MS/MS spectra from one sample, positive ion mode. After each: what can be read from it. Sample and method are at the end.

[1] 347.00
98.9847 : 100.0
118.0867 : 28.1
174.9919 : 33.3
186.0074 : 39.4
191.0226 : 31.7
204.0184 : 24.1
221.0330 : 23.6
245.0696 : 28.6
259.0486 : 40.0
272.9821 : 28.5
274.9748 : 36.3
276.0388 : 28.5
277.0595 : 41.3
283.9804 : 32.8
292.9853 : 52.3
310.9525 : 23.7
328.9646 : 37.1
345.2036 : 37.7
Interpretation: Low-mass fragments fit 118.0867 C5H12NO2+. RT = 1092 s

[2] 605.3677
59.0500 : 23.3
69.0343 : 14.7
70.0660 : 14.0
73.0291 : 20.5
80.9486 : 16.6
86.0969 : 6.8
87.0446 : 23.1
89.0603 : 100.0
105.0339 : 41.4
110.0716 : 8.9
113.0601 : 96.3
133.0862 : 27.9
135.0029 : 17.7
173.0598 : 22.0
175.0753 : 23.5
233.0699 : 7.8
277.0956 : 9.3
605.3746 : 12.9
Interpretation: Low-mass fragments fit 133.0862 C6H13O3+, 113.0601 C6H9O2+, 110.0716 C5H8N3+, 89.0603 C4H9O2+, 87.0446 C4H7O2+, 86.0969 C5H12N+, 73.0291 C3H5O2+, 70.0660 C4H8N+, 69.0343 C4H5O+. RT = 1092 s

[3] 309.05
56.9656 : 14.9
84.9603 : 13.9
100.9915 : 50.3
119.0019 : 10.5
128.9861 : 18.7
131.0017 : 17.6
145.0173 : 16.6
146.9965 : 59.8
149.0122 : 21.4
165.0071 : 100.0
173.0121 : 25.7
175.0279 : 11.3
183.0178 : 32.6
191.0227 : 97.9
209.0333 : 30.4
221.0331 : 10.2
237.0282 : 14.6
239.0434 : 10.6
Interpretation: Reads as metal adduct ion. (p = 0.65). RT = 1092 s

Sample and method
Sample origin: Theonella swinhoei
Acquired on: Q Exactive
Preparation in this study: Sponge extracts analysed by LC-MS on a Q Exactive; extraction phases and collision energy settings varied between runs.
Study: Theonella swinhoei (white chemotype)
